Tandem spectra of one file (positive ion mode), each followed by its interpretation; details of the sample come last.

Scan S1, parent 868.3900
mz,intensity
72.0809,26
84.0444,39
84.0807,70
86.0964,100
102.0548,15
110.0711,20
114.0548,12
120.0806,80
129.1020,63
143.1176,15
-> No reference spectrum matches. No formula scored well. Fragments with one fitting formula: 143.1176 C7H15N2O+, 129.1020 C6H13N2O+, 120.0806 C8H10N+, 114.0548 C5H8NO2+, 110.0711 C5H8N3+, 102.0548 C4H8NO2+, 86.0964 C5H12N+, 84.0807 C5H10N+, 84.0444 C4H6NO+, 72.0809 C4H10N+. Elutes at 247 s.

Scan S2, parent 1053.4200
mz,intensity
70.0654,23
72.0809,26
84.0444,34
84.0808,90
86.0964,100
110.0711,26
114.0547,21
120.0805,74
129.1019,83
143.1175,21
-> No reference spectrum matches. No formula scored well. Fragments with one fitting formula: 143.1175 C7H15N2O+, 129.1019 C6H13N2O+, 120.0805 C8H10N+, 114.0547 C5H8NO2+, 110.0711 C5H8N3+, 86.0964 C5H12N+, 84.0808 C5H10N+, 84.0444 C4H6NO+, 72.0809 C4H10N+, 70.0654 C4H8N+. Elutes at 258 s.

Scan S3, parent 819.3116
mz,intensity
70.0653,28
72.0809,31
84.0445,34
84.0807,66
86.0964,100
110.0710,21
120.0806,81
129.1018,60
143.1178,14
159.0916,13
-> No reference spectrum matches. No formula scored well. Fragments with one fitting formula: 159.0916 C10H11N2+, 143.1178 C7H15N2O+, 129.1018 C6H13N2O+, 120.0806 C8H10N+, 110.0710 C5H8N3+, 86.0964 C5H12N+, 84.0807 C5H10N+, 84.0445 C4H6NO+, 72.0809 C4H10N+, 70.0653 C4H8N+. Elutes at 277 s.

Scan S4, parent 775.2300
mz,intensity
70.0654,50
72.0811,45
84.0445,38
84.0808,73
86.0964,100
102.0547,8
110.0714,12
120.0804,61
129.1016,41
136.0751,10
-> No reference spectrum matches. No formula scored well. Fragments with one fitting formula: 136.0751 C8H10NO+, 120.0804 C8H10N+, 110.0714 C5H8N3+, 102.0547 C4H8NO2+, 86.0964 C5H12N+, 84.0808 C5H10N+, 84.0445 C4H6NO+, 72.0811 C4H10N+, 70.0654 C4H8N+. Elutes at 280 s.

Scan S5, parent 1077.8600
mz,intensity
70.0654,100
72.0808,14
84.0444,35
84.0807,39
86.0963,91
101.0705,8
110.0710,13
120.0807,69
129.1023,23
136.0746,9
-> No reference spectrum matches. No formula scored well. Fragments with one fitting formula: 129.1023 C6H13N2O+, 120.0807 C8H10N+, 110.0710 C5H8N3+, 101.0705 C4H9N2O+, 86.0963 C5H12N+, 84.0807 C5H10N+, 84.0444 C4H6NO+, 72.0808 C4H10N+, 70.0654 C4H8N+. Elutes at 283 s.

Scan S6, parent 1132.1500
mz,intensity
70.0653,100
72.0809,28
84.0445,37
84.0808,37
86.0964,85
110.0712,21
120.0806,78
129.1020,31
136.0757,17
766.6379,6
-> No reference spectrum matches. No formula scored well. Fragments with one fitting formula: 136.0757 C8H10NO+, 129.1020 C6H13N2O+, 120.0806 C8H10N+, 110.0712 C5H8N3+, 86.0964 C5H12N+, 84.0808 C5H10N+, 84.0445 C4H6NO+, 72.0809 C4H10N+, 70.0653 C4H8N+. Elutes at 284 s.

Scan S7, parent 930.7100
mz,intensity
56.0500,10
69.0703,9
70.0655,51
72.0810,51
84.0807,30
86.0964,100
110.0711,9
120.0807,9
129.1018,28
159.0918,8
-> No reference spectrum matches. No formula scored well. Fragments with one fitting formula: 159.0918 C10H11N2+, 129.1018 C6H13N2O+, 120.0807 C8H10N+, 110.0711 C5H8N3+, 86.0964 C5H12N+, 84.0807 C5H10N+, 72.0810 C4H10N+, 70.0655 C4H8N+, 69.0703 C5H9+, 56.0500 C3H6N+. Elutes at 330 s.

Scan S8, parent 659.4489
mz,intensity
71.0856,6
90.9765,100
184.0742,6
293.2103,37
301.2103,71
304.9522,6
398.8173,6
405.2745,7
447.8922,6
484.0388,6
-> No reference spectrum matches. No formula scored well. Fragments with one fitting formula: 71.0856 C5H11+. Elutes at 493 s.

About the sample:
Species: Mus musculus
MS platform: Q Exactive
Preparation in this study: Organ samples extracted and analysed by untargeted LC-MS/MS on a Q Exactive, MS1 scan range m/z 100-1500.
Sample: sex: female; material: trachea
Title: ABX 3D Mouse Plates 22-28
Keywords: 3DMouse
MassIVE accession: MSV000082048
